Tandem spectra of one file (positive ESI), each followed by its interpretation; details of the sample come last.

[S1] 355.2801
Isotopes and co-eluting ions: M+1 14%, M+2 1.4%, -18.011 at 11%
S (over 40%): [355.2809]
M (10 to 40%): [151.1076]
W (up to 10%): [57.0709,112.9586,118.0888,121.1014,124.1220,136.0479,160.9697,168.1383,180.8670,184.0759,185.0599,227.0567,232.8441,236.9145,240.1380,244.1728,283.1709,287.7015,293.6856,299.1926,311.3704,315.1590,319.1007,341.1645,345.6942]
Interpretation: By mass alone: 121.1014 C9H13+, 57.0709 C4H9+. Retention 9.5 min. CE 15.

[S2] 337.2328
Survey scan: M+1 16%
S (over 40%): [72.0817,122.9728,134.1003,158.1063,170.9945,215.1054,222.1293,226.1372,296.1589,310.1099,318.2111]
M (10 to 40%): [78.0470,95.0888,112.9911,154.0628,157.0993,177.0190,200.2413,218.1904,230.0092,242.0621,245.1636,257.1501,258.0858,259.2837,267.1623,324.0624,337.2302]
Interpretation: By mass alone: 72.0817 C4H10N+. Retention 9.6 min. CE 15.

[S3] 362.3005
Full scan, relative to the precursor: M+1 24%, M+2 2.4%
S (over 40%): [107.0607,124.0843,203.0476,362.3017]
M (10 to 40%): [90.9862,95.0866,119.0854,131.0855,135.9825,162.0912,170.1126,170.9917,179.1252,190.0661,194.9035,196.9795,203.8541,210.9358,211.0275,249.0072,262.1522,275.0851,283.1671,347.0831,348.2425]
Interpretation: By mass alone: 131.0855 C10H11+, 119.0854 C9H11+. Retention 9.6 min. CE 15.

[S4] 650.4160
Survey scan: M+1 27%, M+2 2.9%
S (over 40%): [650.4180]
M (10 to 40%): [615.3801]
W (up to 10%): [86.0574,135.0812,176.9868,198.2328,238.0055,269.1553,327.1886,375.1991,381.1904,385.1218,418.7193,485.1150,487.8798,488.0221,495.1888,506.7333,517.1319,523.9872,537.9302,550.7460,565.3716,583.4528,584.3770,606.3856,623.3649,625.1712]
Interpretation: Mass differences fit H2O + NH3 to 615.3801. By mass alone: 135.0812 C9H11O+. Retention 9.9 min. CE 15.

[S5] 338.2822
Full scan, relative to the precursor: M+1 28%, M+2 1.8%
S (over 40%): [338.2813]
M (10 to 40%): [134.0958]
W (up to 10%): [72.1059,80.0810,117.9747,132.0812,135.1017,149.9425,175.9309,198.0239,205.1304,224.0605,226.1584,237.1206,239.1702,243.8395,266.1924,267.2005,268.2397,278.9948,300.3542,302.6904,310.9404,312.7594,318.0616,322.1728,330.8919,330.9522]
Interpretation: By mass alone: 134.0958 C9H12N+, 132.0812 C9H10N+. Retention 10.1 min. CE 15.

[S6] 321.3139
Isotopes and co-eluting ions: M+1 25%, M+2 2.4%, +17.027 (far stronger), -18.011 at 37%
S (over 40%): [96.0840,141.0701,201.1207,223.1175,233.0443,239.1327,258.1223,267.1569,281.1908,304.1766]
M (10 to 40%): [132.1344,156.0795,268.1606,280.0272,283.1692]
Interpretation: Tentative composition C22H41O+. Another ion of the same compound would help confirm this. Much of the strong signal is not assigned to this ion. Retention 10.3 min. CE 15.

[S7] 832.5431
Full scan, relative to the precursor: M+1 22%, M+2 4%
S (over 40%): [772.4661,773.4751 [C39H75KO10P+],832.5452 [C42H84KNO10P+ (precursor)]]
M (10 to 40%): [122.9257,771.4615,772.4788,773.4568,774.4733]
W (up to 10%): [159.8094,186.1307,227.1970,394.8648,462.8961,463.3043,524.2430,529.3480,601.1219,603.8846,675.4642,711.7216,714.1398,757.4594,757.6400,767.9764,774.0299,775.5366,830.5155,830.5390]
Interpretation: A weak lead: PC 34:0;O2, C42H84NO10P, [M+K]+. Another ion of the same compound would help confirm this. Retention 11.4 min. CE 15.

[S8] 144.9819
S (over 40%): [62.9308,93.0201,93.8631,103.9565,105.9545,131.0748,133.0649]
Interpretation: Tentative composition C5H2N2NaS+. Much of the strong signal is not assigned to this ion. Retention 11.5 min. CE 15.

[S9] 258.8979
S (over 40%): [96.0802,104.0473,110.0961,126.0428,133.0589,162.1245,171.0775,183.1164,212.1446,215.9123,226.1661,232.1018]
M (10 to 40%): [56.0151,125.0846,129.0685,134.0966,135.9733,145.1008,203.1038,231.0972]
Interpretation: No annotation. Retention 12.2 min. CE 15.

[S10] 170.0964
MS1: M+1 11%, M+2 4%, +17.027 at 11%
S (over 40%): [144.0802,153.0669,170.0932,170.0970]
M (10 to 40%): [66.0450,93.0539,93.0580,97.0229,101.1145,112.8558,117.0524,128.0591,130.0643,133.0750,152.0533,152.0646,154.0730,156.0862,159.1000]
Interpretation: Ion formula C12H12N+; adduct and structure open. A better scan would help confirm this. Retention 12.6 min. CE 15.

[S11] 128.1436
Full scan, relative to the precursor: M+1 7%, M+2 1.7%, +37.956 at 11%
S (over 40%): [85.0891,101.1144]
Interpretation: Likely formula C8H17N ([M+H]+, ion C8H18N+). A better scan would help confirm this. Retention 13.1 min. CE 15.

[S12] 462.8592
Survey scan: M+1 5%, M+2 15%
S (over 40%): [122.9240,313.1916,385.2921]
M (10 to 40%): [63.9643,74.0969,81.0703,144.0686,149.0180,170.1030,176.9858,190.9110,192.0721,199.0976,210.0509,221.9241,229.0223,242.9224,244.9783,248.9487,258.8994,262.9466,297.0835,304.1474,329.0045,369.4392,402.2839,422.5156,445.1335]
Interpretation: By mass alone: 81.0703 C6H9+, 74.0969 C4H12N+. Retention 13.4 min. CE 15.

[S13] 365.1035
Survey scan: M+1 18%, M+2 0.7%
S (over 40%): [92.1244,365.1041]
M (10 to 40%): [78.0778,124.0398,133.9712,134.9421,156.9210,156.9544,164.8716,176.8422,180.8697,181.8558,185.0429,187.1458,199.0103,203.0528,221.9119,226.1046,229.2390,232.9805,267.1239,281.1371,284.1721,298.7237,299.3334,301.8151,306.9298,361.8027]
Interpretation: Mass differences fit C6H10O5 to 203.0528, C6H12O6 to 185.0429. By mass alone: 124.0398 C6H6NO2+. Retention 13.4 min. CE 15.

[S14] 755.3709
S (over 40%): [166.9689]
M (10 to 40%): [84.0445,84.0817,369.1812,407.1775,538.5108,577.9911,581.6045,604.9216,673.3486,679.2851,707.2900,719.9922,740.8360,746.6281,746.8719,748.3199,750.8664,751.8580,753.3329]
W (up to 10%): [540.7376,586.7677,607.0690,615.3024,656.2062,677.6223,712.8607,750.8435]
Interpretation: By mass alone: 84.0817 C5H10N+, 84.0445 C4H6NO+. The spectrum may be mixed. Retention 13.5 min. CE 15.

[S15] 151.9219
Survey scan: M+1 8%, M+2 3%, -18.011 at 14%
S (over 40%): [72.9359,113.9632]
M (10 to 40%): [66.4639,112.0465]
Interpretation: Reads as inorganic or metal-containing ion. A better scan would help confirm this. Retention 14.2 min. CE 15.

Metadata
Mass spectrometer: Waters SYNAPT G2-S
